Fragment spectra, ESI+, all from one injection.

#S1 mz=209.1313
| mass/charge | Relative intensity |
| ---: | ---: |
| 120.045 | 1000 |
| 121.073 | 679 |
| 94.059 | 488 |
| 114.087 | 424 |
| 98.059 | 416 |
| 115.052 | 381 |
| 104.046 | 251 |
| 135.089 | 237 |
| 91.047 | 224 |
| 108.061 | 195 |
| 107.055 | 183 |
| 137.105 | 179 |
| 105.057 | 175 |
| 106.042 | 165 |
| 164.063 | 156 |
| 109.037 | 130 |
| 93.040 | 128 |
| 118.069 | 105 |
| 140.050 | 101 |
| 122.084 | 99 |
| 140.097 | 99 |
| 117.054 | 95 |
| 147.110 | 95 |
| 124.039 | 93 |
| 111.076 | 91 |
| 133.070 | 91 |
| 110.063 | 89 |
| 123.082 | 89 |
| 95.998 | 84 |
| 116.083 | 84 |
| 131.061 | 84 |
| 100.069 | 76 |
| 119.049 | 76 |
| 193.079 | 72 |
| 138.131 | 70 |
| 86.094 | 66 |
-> Low-mass fragments fit 147.110 C6H15N2O2+. No formula scored well. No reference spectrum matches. Observed at 571 s.

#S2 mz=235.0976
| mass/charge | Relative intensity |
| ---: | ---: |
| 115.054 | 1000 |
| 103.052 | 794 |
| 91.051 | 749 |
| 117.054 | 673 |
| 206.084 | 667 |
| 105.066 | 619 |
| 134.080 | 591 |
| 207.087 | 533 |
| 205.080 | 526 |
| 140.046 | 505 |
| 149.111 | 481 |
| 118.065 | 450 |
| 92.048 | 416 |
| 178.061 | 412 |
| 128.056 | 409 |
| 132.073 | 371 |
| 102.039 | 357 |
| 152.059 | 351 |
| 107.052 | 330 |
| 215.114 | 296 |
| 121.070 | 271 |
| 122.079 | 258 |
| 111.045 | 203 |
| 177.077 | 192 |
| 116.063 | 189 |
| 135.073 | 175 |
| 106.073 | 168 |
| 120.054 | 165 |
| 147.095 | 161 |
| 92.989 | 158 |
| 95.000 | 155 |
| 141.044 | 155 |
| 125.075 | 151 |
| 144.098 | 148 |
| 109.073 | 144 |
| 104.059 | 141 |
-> Low-mass fragments fit 111.045 C6H7O2+. No formula scored well. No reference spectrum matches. Observed at 570 s.

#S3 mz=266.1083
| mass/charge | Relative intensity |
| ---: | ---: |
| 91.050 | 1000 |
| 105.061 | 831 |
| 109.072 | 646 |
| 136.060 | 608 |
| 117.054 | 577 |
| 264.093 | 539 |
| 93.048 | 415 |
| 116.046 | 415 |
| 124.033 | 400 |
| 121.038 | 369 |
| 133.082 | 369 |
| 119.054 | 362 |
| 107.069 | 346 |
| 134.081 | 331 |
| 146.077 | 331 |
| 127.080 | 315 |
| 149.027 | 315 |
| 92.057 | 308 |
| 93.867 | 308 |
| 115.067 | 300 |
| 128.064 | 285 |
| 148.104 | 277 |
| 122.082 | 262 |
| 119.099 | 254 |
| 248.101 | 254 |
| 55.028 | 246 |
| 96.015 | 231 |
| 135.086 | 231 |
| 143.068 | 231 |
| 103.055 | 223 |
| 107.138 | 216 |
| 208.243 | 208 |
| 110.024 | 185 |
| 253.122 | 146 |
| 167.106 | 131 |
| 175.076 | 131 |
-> Low-mass fragments fit 107.069 C4H11O3+, 55.028 C2H3N2+. No formula scored well. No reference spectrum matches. Observed at 555 s.

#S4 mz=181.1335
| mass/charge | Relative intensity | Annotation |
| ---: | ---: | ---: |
| 109.076 | 1000 | C6H9N2+ (C4H8O lost) |
| 95.057 | 326 |  |
| 111.092 | 198 | C6H11N2+ (C4H6O lost) |
| 138.073 | 131 |  |
| 91.061 | 116 |  |
| 103.051 | 114 |  |
| 139.084 | 106 | C7H11N2O+ (C3H6 lost) |
| 96.056 | 96 |  |
| 117.100 | 94 |  |
| 108.078 | 92 |  |
| 129.987 | 85 |  |
| 105.034 | 83 |  |
| 110.072 | 83 |  |
| 94.060 | 64 |  |
| 124.056 | 64 |  |
| 140.109 | 60 |  |
| 107.046 | 56 |  |
| 122.084 | 54 |  |
| 123.108 | 54 |  |
| 121.066 | 40 | C8H9O+ (C2H8N2 lost) |
| 125.031 | 40 |  |
| 115.036 | 37 |  |
| 93.045 | 35 |  |
| 97.071 | 31 |  |
| 110.975 | 25 |  |
| 121.931 | 25 |  |
| 71.876 | 23 |  |
| 138.156 | 21 |  |
-> C10H17N2O+; most likely C10H16N2O as [M+H]+. No structure assigned. Observed at 619 s.
Chance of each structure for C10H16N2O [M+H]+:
5-Isobutyl-3-methoxy-2-methylpyrazine, COc1nc(CC(C)C)cnc1C: 8%
2-(2,5-dimethylpyrazol-3-yl)-3-methylbutanal, Cc1cc(C(C=O)C(C)C)n(C)n1: 6%
2-methoxy-5-methyl-3-(2-methylpropyl)pyrazine, COc1ncc(C)nc1CC(C)C: 5%
none of these: 81%

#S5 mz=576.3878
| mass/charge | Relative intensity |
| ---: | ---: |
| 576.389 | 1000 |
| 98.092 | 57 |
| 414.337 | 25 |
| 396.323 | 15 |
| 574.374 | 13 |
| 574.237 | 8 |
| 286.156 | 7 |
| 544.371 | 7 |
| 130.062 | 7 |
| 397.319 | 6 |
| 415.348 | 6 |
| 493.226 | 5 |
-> Composition C33H54NO7+; not identified further. Observed at 584 s.

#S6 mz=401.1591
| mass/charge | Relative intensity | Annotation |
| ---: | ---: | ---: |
| 384.133 | 1000 | C23H18N3O3+ (NH3 lost) |
| 385.136 | 260 |  |
| 338.126 | 196 | C22H16N3O+ (CH5NO2 lost) |
| 401.157 | 127 | C23H21N4O3+ precursor |
| 366.125 | 67 | C23H16N3O2+ (H2O + NH3 lost) |
| 311.115 | 66 |  |
| 339.130 | 56 |  |
| 340.137 | 39 |  |
| 336.109 | 38 |  |
| 323.103 | 36 |  |
| 386.138 | 34 |  |
| 358.150 | 26 |  |
| 337.119 | 21 |  |
| 312.113 | 21 |  |
-> Best ion formula, uncertain: C23H21N4O3+. Observed at 599 s.

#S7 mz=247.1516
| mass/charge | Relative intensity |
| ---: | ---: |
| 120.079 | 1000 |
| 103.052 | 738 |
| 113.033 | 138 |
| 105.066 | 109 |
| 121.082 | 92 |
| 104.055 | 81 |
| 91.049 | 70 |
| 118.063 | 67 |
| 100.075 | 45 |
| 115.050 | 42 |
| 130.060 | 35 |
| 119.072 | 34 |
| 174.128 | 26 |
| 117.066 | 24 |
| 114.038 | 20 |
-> Tentative formulas, best first: C12H23O5+ (score 0.10, explains 45%). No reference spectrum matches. Observed at 605 s.

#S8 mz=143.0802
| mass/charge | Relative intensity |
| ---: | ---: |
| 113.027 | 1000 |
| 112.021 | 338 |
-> Best ion formula, uncertain: C6H11N2O2+. This scan alone may not settle the call. Some main peaks are unassigned, so the spectrum may be mixed. Observed at 564 s.

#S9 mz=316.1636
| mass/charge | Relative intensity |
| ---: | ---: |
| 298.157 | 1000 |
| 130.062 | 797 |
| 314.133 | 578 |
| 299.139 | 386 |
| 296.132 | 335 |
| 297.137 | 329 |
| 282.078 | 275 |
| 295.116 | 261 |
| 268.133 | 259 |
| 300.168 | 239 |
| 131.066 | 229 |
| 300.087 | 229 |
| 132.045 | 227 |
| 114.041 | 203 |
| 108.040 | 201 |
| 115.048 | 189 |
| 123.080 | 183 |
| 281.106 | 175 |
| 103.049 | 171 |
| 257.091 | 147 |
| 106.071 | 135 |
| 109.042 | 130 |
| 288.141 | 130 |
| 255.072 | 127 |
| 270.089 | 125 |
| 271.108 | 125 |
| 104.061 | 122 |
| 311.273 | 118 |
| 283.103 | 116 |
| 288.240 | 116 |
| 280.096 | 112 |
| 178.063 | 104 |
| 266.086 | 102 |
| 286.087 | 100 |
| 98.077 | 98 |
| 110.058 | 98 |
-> Best ion formula, uncertain: C17H22N3O3+. This scan alone may not settle the call. Observed at 571 s.

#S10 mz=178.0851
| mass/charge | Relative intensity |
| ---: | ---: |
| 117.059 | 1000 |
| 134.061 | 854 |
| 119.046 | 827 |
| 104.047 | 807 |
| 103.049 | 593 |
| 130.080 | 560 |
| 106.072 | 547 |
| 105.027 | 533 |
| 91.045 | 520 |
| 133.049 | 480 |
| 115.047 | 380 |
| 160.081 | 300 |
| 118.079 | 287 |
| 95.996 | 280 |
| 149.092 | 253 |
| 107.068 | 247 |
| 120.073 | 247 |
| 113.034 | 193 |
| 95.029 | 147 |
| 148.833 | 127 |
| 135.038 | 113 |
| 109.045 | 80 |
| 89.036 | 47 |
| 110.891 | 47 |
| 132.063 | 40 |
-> Best ion formula, uncertain: C10H12NO2+. This scan alone may not settle the call. Some main peaks are unassigned, so the spectrum may be mixed. Observed at 553 s.

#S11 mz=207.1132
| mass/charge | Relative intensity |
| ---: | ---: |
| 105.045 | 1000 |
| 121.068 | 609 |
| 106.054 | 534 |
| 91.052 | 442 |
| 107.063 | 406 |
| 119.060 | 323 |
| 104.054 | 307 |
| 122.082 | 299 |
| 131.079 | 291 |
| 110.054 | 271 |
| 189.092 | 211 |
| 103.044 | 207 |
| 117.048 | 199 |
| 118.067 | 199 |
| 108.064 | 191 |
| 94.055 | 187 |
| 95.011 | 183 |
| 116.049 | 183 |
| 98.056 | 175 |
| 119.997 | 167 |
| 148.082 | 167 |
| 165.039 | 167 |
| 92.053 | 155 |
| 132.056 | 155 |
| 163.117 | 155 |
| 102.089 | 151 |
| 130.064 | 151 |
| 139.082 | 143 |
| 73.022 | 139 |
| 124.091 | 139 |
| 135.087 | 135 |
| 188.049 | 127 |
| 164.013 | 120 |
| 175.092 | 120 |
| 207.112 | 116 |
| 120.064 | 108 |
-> Best ion formula, uncertain: C11H15N2O2+. Some main peaks are unassigned, so the spectrum may be mixed. Observed at 565 s.

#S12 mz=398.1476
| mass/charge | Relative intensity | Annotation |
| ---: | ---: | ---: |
| 266.106 | 1000 | C11H16N5OS+ |
| 384.133 | 752 | C15H22N5O5S+ (CH2 lost) |
| 398.148 | 731 | C16H24N5O5S+ precursor |
| 121.049 | 252 |  |
| 267.109 | 154 |  |
| 338.125 | 153 | C14H20N5O3S+ (C2H4O2 lost) |
| 311.117 | 61 | C13H19N4O3S+ (C3H5NO2 lost) |
| 380.141 | 59 | C16H22N5O4S+ (H2O lost) |
| 366.125 | 47 | C15H20N5O4S+ (CH4O lost) |
| 151.010 | 45 |  |
| 268.105 | 35 |  |
| 336.116 | 32 |  |
| 94.036 | 30 |  |
| 340.140 | 27 |  |
| 358.159 | 24 |  |
| 135.053 | 21 |  |
| 108.041 | 21 |  |
| 165.026 | 21 |  |
| 396.326 | 20 |  |
-> C16H24N5O5S+; most likely C16H23N5O5S as [M+H]+. No structure assigned. Likely class: Purine nucleosides. This scan alone may not settle the call. Observed at 596 s.
Chance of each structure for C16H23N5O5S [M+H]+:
2-Methylthioribosyl-trans-zeatin, CSc1nc(NCC=C(C)CO)c2ncn(C3OC(CO)C(O)C3O)c2n1: 11%
CSc1nc(NC(O)C=C(C)C)c2ncn(C3OC(CO)C(O)C3O)c2n1: 8%
none of these: 81%

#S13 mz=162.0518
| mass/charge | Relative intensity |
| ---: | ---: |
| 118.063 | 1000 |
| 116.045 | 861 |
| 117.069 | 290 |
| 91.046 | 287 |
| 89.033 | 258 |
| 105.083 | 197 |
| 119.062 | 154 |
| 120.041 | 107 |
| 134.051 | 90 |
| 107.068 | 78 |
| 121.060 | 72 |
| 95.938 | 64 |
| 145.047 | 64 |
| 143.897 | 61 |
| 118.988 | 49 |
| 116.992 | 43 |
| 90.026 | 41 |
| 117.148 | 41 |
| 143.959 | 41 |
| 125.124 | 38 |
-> Mass differences fit C2H2O to 120.041, CH2O2 to 116.045. No formula scored well. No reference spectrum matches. Observed at 570 s.

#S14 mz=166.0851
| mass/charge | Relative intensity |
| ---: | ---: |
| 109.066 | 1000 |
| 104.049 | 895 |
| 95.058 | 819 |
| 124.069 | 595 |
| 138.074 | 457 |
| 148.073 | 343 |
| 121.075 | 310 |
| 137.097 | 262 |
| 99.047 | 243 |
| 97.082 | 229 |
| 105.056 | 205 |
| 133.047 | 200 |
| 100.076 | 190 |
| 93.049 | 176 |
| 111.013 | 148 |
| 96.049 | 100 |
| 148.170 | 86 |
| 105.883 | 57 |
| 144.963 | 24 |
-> Best ion formula, uncertain: C9H12NO2+. Some main peaks are unassigned, so the spectrum may be mixed. Observed at 577 s.

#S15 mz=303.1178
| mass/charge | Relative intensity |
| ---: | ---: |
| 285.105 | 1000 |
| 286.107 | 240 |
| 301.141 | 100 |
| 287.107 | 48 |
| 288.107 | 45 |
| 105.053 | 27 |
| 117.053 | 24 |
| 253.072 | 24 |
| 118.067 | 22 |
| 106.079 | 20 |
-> Mass differences fit H2O to 285.105. Tentative formulas, best first: C12H19N2O7+ (score 0.76, explains 57%). Top candidate: [M+H]+ of C12H18N2O7. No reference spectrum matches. Observed at 601 s.

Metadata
Organism or sample type: Streptomyces fradiae
MS platform: micrOTOF-Q II
Study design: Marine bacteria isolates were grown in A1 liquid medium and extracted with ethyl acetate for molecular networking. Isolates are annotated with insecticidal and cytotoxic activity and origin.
Material: bacterial culture extract
Medium: A1 liquid medium
Method: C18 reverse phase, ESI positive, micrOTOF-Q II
Extract: ethyl acetate
Insecticidal activity class: A
Data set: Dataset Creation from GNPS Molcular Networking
